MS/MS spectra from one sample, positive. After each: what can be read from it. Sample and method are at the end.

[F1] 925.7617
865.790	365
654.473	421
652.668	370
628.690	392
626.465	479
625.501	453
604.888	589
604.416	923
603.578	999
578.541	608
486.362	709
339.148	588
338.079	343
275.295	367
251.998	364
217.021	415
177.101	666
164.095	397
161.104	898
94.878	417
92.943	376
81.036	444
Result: Best ion formula, uncertain: C57H106KO6+. Another ion of the same compound would help confirm this. Eluted at 44.7 min.

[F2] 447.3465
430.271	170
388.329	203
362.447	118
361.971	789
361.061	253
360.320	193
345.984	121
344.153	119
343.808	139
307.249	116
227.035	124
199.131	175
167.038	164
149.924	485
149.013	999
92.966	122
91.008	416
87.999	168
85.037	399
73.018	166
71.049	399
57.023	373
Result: Best ion formula, uncertain: C28H47O4+. Much of the strong signal is not assigned to this ion. Eluted at 44.7 min.

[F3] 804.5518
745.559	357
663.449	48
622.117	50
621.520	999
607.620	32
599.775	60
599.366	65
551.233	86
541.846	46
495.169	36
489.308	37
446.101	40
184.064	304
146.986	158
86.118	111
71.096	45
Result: A weak lead: PC O-36:5;O, C44H80NO8P, [M+Na]+. Eluted at 44.7 min.
Peak formulas, by exact mass: 599.366: C30H57NaO8P+

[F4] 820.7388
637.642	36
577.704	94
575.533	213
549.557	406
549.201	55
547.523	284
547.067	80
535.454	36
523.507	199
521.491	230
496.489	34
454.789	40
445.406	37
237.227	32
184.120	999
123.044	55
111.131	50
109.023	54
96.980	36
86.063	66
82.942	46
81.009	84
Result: Best ion formula, uncertain: C51H98NO6+. Much of the strong signal is not assigned to this ion. Eluted at 44.7 min.

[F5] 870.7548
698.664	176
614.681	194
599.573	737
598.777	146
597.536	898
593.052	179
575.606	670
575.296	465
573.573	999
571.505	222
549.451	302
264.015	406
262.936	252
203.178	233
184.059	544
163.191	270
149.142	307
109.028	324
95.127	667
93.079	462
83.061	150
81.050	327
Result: Best ion formula, uncertain: C55H100NO6+. Eluted at 44.7 min.

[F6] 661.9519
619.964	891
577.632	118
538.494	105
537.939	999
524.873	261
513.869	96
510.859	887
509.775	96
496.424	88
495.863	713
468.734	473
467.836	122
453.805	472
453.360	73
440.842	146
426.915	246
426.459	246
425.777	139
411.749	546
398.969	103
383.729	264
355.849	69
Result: Likely inorganic or metal-containing ion. Eluted at 44.7 min.

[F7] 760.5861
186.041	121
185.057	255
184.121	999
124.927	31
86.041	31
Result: Ion formula C42H83NO8P+; adduct and structure open. A better scan would help confirm this. Much of the strong signal is not assigned to this ion. Eluted at 44.7 min.

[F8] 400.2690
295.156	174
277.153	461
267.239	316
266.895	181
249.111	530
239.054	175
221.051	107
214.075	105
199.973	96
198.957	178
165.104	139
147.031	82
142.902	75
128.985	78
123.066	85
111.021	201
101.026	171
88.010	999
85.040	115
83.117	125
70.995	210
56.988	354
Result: No confident match or formula. Eluted at 44.7 min.

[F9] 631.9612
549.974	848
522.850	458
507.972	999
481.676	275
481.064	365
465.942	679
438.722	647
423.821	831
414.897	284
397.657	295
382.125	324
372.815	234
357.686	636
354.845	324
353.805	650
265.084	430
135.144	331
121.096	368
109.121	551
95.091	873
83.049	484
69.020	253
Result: Likely inorganic or metal-containing ion. Eluted at 44.7 min.

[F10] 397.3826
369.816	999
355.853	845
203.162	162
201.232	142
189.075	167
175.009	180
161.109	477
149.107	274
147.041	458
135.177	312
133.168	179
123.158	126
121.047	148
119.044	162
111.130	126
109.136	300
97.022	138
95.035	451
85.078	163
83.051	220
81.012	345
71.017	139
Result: No annotation. Eluted at 44.7 min.

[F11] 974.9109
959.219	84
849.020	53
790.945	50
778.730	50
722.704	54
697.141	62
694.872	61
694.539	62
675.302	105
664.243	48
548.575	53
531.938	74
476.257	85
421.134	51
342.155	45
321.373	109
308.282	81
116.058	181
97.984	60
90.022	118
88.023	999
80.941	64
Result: Best ion formula, uncertain: C62H120NO6+. Much of the strong signal is not assigned to this ion. Eluted at 44.7 min.

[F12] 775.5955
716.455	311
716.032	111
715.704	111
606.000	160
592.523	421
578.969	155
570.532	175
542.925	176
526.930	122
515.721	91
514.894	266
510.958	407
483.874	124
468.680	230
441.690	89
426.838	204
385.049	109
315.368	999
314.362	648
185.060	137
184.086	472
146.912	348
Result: Best ion formula, uncertain: C42H84N2O8P+. Much of the strong signal is not assigned to this ion. Eluted at 44.7 min.

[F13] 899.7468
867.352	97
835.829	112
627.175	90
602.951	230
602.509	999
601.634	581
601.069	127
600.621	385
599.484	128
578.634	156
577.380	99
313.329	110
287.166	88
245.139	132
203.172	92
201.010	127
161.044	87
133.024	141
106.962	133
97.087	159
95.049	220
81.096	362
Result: Unassigned. Eluted at 44.7 min.

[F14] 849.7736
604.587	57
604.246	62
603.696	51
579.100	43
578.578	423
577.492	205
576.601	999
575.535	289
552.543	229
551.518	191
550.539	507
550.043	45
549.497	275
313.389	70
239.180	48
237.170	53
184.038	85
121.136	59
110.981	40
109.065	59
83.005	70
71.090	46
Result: Best ion formula, uncertain: C53H102NO6+. The selected precursor is its M+1 isotope peak. Eluted at 44.7 min.

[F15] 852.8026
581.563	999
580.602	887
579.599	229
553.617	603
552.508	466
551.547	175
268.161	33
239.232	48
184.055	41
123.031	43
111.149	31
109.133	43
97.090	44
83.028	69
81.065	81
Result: Best ion formula, uncertain: C53H106NO6+. Eluted at 44.7 min.

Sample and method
Source: Homo sapiens
Acquired on: Orbitrap Eclipse
Sample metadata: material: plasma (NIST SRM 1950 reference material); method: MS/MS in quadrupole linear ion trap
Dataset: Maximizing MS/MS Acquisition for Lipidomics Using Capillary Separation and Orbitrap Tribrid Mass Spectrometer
Keywords: lipidomics, nanoLC, tribrid instrument
MassIVE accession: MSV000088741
